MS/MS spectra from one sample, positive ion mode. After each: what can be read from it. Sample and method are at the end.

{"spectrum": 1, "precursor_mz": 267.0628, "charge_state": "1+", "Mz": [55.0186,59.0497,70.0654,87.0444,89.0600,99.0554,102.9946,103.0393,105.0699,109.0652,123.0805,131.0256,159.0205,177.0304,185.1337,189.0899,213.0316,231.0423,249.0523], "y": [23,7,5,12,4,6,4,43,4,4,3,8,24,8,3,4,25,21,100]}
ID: Tentatively 3-[bis(2-carboxyethyl)phosphoryl]propanoic acid, O=C(O)CCP(=O)(CCC(=O)O)CCC(=O)O (C9H15O7P, [M+H]+). Likely class: Carboxylic acids and derivatives. Confidence 0.52. Elutes at 2.4 min.
Peak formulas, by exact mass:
  55.0186 = C3H3O+
  59.0497 = C3H7O+
  87.0444 = C4H7O2+ (C5H9O5P lost)
  103.0393 = C4H7O3+ (C5H9O4P lost)
  105.0699 = C8H9+ (CH7O7P lost)
  109.0652 = C7H9O+ (C2H7O6P lost)
  159.0205 = C6H8O3P+ (C3H8O4 lost)
  213.0316 = C9H10O4P+ (3 H2O lost)
  231.0423 = C9H12O5P+ (2 H2O lost)
  249.0523 = C9H14O6P+ (H2O lost)
Ranked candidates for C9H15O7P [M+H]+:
  3-[bis(2-carboxyethyl)phosphoryl]propanoic acid, O=C(O)CCP(=O)(CCC(=O)O)CCC(=O)O, p=52%
  other, p=48%

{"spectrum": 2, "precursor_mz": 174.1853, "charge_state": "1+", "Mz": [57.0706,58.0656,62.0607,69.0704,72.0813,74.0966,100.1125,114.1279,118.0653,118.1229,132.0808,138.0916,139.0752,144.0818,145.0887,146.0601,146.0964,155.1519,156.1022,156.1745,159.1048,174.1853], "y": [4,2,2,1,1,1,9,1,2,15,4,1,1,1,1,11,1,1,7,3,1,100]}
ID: Tentatively 2-(dibutylamino)ethanol, CCCCN(CCO)CCCC (C10H23NO, [M+H]+). Likely class: Organonitrogen compounds. Confidence 0.60. Elutes at 2.2 min.
Peak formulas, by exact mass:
  57.0706 = C4H9+ (C6H15NO lost)
  58.0656 = C3H8N+ (C7H16O lost)
  62.0607 = C2H8NO+ (C8H16 lost)
  69.0704 = C5H9+ (C5H15NO lost)
  72.0813 = C4H10N+ (C6H14O lost)
  74.0966 = C4H12N+ (C6H12O lost)
  100.1125 = C6H14N+ (C4H10O lost)
  114.1279 = C7H16N+ (C3H8O lost)
  118.1229 = C6H16NO+ (C4H8 lost)
  156.1745 = C10H22N+ (H2O lost)
  174.1853 = C10H24NO+ (precursor)
Ranked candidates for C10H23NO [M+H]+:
  2-(dibutylamino)ethanol, CCCCN(CCO)CCCC, p=60%
  other, p=40%

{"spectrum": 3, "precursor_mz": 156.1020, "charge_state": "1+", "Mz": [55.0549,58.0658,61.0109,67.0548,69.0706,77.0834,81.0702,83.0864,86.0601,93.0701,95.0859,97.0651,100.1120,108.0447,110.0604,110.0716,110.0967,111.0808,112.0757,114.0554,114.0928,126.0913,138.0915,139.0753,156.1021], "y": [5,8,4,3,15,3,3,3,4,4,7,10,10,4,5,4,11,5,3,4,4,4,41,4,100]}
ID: Ion C8H14NO2+, likely [M+H]+ of C8H13NO2; structure open. Confidence 0.72. Elutes at 2.1 min.
Peak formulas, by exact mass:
  55.0549 = C4H7+ (C4H7NO2 lost)
  58.0658 = C3H8N+ (C5H6O2 lost)
  67.0548 = C5H7+ (C3H7NO2 lost)
  69.0706 = C5H9+ (C3H5NO2 lost)
  81.0702 = C6H9+ (C2H5NO2 lost)
  83.0864 = C6H11+ (C2H3NO2 lost)
  86.0601 = C4H8NO+ (C4H6O lost)
  93.0701 = C7H9+ (CH5NO2 lost)
  95.0859 = C7H11+ (CH3NO2 lost)
  97.0651 = C6H9O+ (C2H5NO lost)
  100.1120 = C6H14N+ (C2O2 lost)
  108.0447 = C6H6NO+ (C2H8O lost)
  110.0604 = C6H8NO+ (C2H6O lost)
  110.0967 = C7H12N+ (CH2O2 lost)
  111.0808 = C7H11O+ (CH3NO lost)
  112.0757 = C6H10NO+ (C2H4O lost)
  114.0554 = C5H8NO2+ (C3H6 lost)
  126.0913 = C7H12NO+ (CH2O lost)
  138.0915 = C8H12NO+ (H2O lost)
  139.0753 = C8H11O2+ (NH3 lost)
  156.1021 = C8H14NO2+ (precursor)

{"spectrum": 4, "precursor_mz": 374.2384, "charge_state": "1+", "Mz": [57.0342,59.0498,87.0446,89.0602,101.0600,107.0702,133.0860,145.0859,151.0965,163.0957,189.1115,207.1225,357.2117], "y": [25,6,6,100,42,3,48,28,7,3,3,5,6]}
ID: Tentatively 1,3-bis[2-[2-(2-hydroxyethoxy)ethoxy]ethoxy]propan-2-ol, OCCOCCOCCOCC(O)COCCOCCOCCO or a related isomer (C15H32O9, [M+NH4]+). Likely class: Glycerolipids. Confidence 0.51. Elutes at 2.3 min.
Peak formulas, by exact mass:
  57.0342 = C3H5O+
  59.0498 = C3H7O+
  87.0446 = C4H7O2+
  89.0602 = C4H9O2+
  101.0600 = C5H9O2+
  133.0860 = C6H13O3+
  145.0859 = C7H13O3+
  151.0965 = C6H15O4+
  357.2117 = C15H33O9+ (NH3 lost)
Ranked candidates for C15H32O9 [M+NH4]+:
  1,3-bis[2-[2-(2-hydroxyethoxy)ethoxy]ethoxy]propan-2-ol, OCCOCCOCCOCC(O)COCCOCCOCCO, p=32%
  OCCOCCOCC(COCCOCCO)OCCOCCO, p=7%
  OCCOCCOCCOCCOCCOCCOCC(O)CO, p=4%
  other, p=57%

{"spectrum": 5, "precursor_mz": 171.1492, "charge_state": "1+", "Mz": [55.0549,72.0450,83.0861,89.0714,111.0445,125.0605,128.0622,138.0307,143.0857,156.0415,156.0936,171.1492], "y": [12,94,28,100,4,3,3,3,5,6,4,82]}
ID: Ion C9H19N2O+, likely [M+H]+ of C9H18N2O; structure open. Confidence 0.89. Elutes at 2.5 min.
Peak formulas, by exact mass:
  55.0549 = C4H7+ (C5H12N2O lost)
  72.0450 = C3H6NO+ (C6H13N lost)
  83.0861 = C6H11+ (C3H8N2O lost)
  89.0714 = C3H9N2O+ (C6H10 lost)
  171.1492 = C9H19N2O+ (precursor)
Ranked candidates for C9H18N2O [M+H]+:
  3-Cyclohexyl-1,1-dimethylurea, CN(C)C(=O)NC1CCCCC1, p=23%
  other, p=77%

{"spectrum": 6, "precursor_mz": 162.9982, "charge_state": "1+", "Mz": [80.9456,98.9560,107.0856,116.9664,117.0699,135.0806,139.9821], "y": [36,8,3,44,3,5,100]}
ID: Reads as inorganic or metal-containing ion. Confidence 0.80. Elutes at 2.4 min.

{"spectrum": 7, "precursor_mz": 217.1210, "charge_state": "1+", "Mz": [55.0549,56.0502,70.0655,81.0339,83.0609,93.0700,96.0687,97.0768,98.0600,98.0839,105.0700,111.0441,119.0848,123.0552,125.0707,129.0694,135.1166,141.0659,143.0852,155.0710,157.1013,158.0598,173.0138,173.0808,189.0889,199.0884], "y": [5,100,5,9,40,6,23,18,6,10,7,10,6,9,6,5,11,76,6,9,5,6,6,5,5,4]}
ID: Fragments with one fitting formula: 135.1166 C10H15+, 111.0441 C6H7O2+, 105.0700 C8H9+, 93.0700 C7H9+, 83.0609 C4H7N2+, 81.0339 C5H5O+. No confident formula. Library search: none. Elutes at 2.2 min.

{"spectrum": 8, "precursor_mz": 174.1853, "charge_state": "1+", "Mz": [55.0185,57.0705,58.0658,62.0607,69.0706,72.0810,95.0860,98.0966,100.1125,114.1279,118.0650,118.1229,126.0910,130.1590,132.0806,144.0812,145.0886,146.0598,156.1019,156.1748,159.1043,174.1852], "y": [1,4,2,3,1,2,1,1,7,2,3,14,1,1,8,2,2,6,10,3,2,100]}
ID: Tentatively 2-(dibutylamino)ethanol, CCCCN(CCO)CCCC (C10H23NO, [M+H]+). Likely class: Organonitrogen compounds. Confidence 0.60. Elutes at 2.3 min.
Peak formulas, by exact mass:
  57.0705 = C4H9+ (C6H15NO lost)
  58.0658 = C3H8N+ (C7H16O lost)
  62.0607 = C2H8NO+ (C8H16 lost)
  69.0706 = C5H9+ (C5H15NO lost)
  72.0810 = C4H10N+ (C6H14O lost)
  95.0860 = C7H11+ (C3H13NO lost)
  100.1125 = C6H14N+ (C4H10O lost)
  114.1279 = C7H16N+ (C3H8O lost)
  118.1229 = C6H16NO+ (C4H8 lost)
  130.1590 = C8H20N+ (C2H4O lost)
  156.1748 = C10H22N+ (H2O lost)
  174.1852 = C10H24NO+ (precursor)
Ranked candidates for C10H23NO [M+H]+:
  2-(dibutylamino)ethanol, CCCCN(CCO)CCCC, p=60%
  other, p=40%

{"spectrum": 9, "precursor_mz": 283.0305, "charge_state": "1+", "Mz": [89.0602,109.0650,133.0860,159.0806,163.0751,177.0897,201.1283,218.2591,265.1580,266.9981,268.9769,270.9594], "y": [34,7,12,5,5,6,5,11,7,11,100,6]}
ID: Reads as inorganic or metal-containing ion. This scan alone may not settle the call. Confidence 0.78. Elutes at 2.4 min.

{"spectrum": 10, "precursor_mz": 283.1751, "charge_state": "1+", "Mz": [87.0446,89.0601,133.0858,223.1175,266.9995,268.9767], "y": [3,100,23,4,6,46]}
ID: Likely Hexaethylene glycol, OCCOCCOCCOCCOCCOCCO (C12H26O7, [M+H]+). Likely class: Organooxygen compounds. Confidence 0.87. Elutes at 2.3 min.
Peak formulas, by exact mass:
  89.0601 = C4H9O2+ (piece *CCOCCO)
  133.0858 = C6H13O3+ (piece *CCOCCOCCO)
Ranked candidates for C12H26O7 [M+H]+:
  Hexaethylene glycol, OCCOCCOCCOCCOCCOCCO, p=87%
  other, p=13%

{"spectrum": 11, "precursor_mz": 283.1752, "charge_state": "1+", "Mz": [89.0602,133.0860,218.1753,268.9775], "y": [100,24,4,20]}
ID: Likely Hexaethylene glycol, OCCOCCOCCOCCOCCOCCO (C12H26O7, [M+H]+). Likely class: Organooxygen compounds. Confidence 0.81. Elutes at 2.4 min.
Peak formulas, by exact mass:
  89.0602 = C4H9O2+ (piece *CCOCCO)
  133.0860 = C6H13O3+ (piece *CCOCCOCCO)
Ranked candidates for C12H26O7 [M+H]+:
  Hexaethylene glycol, OCCOCCOCCOCCOCCOCCO, p=81%
  other, p=19%

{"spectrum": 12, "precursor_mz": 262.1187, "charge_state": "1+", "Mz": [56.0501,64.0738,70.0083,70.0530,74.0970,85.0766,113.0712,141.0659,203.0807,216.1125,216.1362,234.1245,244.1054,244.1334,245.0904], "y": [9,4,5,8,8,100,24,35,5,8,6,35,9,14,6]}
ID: Ion C13H16N3O3+, likely [M+H]+ of C13H15N3O3; structure open. Confidence 0.88. Elutes at 2.2 min.
Peak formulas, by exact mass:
  56.0501 = C3H6N+
  85.0766 = C4H9N2+ (C9H7NO3 lost)
  113.0712 = C5H9N2O+ (C8H7NO2 lost)
  141.0659 = C6H9N2O2+ (C7H7NO lost)
  216.1125 = C12H14N3O+ (CH2O2 lost)
  234.1245 = C12H16N3O2+ (CO lost)

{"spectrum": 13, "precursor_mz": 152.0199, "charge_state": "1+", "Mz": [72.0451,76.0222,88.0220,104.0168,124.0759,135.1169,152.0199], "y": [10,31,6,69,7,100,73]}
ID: Tentative composition C4H10NOS2+. This scan alone may not settle the call. Elutes at 2.2 min.

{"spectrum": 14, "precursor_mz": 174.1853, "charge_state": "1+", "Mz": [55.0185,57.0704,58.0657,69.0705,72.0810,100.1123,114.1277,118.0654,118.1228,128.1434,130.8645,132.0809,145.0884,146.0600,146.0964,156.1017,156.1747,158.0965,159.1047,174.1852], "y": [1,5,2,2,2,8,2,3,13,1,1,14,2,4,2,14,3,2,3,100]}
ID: Composition C10H24NO+; not identified further. Elutes at 2.4 min.

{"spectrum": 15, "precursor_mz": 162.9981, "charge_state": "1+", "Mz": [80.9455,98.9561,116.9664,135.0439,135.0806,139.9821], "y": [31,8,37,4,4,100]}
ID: Reads as inorganic or metal-containing ion. This scan alone may not settle the call. Confidence 0.78. Elutes at 2.3 min.

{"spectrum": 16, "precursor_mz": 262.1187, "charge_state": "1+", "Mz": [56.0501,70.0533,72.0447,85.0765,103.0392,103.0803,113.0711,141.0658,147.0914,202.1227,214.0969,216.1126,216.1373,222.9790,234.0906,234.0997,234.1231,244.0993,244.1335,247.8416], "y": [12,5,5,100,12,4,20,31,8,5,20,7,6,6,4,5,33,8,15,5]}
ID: Ion C13H16N3O3+, likely [M+H]+ of C13H15N3O3; structure open. Confidence 0.85. Elutes at 2.4 min.
Peak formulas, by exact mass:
  56.0501 = C3H6N+
  72.0447 = C3H6NO+ (C10H10N2O2 lost)
  85.0765 = C4H9N2+ (C9H7NO3 lost)
  103.0392 = C4H7O3+ (C9H9N3 lost)
  113.0711 = C5H9N2O+ (C8H7NO2 lost)
  141.0658 = C6H9N2O2+ (C7H7NO lost)
  147.0914 = C9H11N2+ (C4H5NO3 lost)
  214.0969 = C12H12N3O+ (CH4O2 lost)
  216.1126 = C12H14N3O+ (CH2O2 lost)
  234.1231 = C12H16N3O2+ (CO lost)

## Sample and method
Source given for the study: environmental samples
Acquired on: Q Exactive HF
Preparation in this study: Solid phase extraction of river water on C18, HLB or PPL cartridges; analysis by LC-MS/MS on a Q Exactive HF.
Material: river water dissolved organic matter
Extract: PPL solid phase extraction
Study: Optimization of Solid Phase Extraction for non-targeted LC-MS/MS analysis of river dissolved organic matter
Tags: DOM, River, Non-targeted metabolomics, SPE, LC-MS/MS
